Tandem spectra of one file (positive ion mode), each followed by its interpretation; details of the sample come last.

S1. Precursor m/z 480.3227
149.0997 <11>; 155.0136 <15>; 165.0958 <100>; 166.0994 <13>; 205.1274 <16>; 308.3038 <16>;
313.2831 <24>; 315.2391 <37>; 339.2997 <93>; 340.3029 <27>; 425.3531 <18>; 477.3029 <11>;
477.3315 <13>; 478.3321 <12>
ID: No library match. Formula: undetermined. Neutral losses: C2H8NO4P to 339.2997. Observed at 396 s.

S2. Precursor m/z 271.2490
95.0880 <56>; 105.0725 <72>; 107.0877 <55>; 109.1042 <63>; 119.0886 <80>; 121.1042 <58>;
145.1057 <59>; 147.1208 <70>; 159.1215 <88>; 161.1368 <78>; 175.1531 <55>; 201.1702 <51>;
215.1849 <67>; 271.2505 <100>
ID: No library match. Formula: undetermined. Neutral losses: C4H8 to 215.1849. Observed at 398 s.

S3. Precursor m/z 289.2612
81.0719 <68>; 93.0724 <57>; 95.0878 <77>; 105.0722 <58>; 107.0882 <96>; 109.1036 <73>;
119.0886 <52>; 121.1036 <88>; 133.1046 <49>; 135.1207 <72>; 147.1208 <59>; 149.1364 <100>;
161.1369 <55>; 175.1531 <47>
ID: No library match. Formula: undetermined. Fragments with one fitting formula: 81.0719 C6H9+. Observed at 399 s.

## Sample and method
Sample origin: Homo sapiens
Instrument: impact
Clinical group: type 1 diabetes
Material: feces
Method: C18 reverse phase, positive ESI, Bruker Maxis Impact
Extract: methanol-water (1:1)
Title: SEED Grants - - Fecal
Keywords: GNPS, SEED Grants, Metabolomics, Fecal
